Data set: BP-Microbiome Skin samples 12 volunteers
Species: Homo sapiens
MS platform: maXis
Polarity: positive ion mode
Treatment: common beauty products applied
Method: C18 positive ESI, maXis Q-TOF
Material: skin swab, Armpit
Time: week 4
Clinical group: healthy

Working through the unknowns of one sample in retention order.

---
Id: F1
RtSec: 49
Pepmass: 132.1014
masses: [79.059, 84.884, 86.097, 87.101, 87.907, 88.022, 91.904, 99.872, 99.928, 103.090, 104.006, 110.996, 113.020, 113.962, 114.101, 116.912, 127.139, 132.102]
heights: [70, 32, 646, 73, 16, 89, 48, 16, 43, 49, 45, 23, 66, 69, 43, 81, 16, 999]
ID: Likely formula C6H13NO2 ([M+H]+, ion C6H14NO2+). Class: Carboxylic acids and derivatives.
Peak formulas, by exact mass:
86.097 = C5H12N+ (CH2O2 lost)
132.102 = C6H14NO2+ (precursor)

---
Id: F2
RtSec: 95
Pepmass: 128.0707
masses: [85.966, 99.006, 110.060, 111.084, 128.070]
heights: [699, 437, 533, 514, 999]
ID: Likely formula C6H9NO2 ([M+H]+, ion C6H10NO2+).

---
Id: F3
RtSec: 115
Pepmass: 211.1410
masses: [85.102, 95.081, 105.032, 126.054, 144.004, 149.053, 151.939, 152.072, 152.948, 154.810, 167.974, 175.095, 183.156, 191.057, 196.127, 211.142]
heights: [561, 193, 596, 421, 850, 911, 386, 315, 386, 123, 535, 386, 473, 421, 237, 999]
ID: Low-mass fragments fit 85.102 C6H13+. No formula scored well. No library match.

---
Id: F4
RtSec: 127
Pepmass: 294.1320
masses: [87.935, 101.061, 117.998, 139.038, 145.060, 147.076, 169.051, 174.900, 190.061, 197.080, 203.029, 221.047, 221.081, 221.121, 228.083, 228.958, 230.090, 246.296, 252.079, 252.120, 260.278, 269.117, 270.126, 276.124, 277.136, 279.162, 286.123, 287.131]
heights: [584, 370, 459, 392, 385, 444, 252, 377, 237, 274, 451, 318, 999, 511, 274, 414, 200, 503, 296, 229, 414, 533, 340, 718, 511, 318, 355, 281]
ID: Ion formula probably C15H20NO5+. This scan alone may not settle the call. Much of the strong signal is not assigned to this ion.

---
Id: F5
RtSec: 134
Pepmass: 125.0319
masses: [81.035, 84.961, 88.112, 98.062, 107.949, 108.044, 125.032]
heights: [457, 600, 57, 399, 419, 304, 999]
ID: No formula scored well. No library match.

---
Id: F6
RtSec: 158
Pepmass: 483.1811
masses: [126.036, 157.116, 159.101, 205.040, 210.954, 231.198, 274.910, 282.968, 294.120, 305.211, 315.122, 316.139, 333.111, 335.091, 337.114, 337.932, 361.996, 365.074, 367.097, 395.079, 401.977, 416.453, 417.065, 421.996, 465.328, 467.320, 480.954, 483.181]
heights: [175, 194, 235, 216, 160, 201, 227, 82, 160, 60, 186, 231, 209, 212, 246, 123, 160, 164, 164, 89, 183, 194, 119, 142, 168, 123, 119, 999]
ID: Ion formula probably C21H32NaO11+. Another ion of the same compound would help confirm this.

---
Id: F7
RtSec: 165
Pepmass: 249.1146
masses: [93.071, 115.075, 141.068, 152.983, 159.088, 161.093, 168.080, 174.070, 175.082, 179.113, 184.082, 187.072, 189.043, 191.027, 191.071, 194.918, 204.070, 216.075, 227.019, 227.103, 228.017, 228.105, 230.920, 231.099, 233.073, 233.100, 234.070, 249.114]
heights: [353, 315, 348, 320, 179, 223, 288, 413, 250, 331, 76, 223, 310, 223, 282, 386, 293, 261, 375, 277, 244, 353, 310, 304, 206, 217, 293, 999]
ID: Ion formula probably C14H17O4+. This scan alone may not settle the call. Much of the strong signal is not assigned to this ion.

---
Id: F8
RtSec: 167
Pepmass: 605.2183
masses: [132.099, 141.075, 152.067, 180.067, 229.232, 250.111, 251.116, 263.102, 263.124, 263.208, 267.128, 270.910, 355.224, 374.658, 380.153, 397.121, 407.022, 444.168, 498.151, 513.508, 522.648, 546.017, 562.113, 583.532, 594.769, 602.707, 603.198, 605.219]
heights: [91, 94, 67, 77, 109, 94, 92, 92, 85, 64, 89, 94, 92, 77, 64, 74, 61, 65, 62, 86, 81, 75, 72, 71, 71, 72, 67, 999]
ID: Ion formula C28H38NaO13+; adduct and structure open. Another ion of the same compound would help confirm this.

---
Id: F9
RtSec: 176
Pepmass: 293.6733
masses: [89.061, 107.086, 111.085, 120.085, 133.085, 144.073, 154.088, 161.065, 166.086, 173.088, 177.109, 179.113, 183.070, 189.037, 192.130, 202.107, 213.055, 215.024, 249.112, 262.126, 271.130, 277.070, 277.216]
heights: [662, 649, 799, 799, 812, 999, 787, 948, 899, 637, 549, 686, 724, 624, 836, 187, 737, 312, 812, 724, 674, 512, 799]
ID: Low-mass fragments fit 89.061 C4H9O2+. Possible markers: 89.061 (polyethylene glycol unit). No formula scored well. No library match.

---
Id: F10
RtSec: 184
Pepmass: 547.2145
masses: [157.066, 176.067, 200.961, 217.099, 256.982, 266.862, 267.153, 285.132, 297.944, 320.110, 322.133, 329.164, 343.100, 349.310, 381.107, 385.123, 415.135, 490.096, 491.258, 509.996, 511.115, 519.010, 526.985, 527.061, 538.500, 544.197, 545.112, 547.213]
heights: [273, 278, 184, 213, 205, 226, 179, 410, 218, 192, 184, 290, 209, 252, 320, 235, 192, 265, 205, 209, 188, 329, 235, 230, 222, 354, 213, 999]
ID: Ion formula probably C26H36NaO11+. Another ion of the same compound would help confirm this. Much of the strong signal is not assigned to this ion.

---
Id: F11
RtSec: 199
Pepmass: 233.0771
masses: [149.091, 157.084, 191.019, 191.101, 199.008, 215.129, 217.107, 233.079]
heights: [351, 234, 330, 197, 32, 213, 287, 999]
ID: Ion formula probably C11H14NaO4+. Another ion of the same compound would help confirm this. Much of the strong signal is not assigned to this ion.

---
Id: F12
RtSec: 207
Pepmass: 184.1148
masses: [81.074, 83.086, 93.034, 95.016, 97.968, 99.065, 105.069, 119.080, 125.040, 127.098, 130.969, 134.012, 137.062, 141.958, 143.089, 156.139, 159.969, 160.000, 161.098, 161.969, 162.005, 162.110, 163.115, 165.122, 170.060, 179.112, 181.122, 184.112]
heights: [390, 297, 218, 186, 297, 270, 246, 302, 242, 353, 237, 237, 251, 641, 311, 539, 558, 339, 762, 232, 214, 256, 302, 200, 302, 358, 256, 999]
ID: Precursor loses C3H9N to 125.040. Low-mass fragments fit 83.086 C6H11+. No formula scored well. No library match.

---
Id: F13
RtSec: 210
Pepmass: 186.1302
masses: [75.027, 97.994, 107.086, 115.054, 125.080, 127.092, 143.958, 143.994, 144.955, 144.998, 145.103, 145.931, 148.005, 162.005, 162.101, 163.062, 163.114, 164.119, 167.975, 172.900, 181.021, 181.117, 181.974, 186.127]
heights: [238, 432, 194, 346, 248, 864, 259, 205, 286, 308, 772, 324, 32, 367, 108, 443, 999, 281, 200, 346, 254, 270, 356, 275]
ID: No formula scored well. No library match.

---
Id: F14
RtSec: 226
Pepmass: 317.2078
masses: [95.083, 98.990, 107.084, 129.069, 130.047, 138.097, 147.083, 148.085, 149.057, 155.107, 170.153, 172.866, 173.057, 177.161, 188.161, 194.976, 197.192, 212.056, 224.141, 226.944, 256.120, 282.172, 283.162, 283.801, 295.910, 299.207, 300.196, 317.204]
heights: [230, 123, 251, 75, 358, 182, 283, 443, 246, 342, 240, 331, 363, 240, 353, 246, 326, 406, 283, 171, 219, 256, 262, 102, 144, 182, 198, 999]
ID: Ion formula C15H29N2O5+; adduct and structure open. This scan alone may not settle the call.

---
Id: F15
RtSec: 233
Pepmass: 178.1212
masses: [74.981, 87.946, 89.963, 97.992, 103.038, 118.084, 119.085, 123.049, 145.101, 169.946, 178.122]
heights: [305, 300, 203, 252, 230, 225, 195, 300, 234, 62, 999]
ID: Ion formula probably C11H16NO+. This scan alone may not settle the call. Much of the strong signal is not assigned to this ion.

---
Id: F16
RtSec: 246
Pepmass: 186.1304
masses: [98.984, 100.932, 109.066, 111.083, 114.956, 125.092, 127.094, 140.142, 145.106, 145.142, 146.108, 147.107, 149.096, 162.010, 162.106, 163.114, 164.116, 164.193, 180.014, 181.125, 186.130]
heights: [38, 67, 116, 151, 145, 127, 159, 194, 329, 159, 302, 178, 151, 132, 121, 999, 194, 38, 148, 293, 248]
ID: Low-mass fragments fit 140.142 C9H18N+. No formula scored well. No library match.

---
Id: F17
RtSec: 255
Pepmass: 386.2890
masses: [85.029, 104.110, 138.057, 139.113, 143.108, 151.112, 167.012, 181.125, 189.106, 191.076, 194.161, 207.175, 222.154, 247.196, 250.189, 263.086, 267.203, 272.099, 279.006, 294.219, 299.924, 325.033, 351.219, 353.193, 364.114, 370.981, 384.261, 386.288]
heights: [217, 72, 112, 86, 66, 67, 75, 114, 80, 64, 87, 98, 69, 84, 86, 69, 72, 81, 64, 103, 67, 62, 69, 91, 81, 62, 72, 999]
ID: Low-mass fragments fit 139.113 C9H15O+, 85.029 C4H5O2+. No formula scored well. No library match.

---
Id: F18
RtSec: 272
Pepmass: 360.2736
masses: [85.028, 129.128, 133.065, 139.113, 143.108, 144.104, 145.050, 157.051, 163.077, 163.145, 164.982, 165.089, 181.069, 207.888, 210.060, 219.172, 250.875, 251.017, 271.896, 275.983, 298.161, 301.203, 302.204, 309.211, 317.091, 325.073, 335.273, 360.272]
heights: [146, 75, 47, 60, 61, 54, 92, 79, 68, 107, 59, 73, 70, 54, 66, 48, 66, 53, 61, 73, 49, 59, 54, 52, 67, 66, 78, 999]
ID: Ion formula probably C19H38NO5+. This scan alone may not settle the call.

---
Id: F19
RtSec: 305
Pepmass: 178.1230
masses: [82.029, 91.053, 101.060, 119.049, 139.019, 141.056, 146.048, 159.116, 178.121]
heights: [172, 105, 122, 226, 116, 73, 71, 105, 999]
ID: Likely formula C11H15NO ([M+H]+, ion C11H16NO+).
Peak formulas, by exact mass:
82.029 = C4H4NO+ (C7H12 lost)
91.053 = C7H7+ (C4H9NO lost)
119.049 = C8H7O+ (C3H9N lost)
178.121 = C11H16NO+ (precursor)
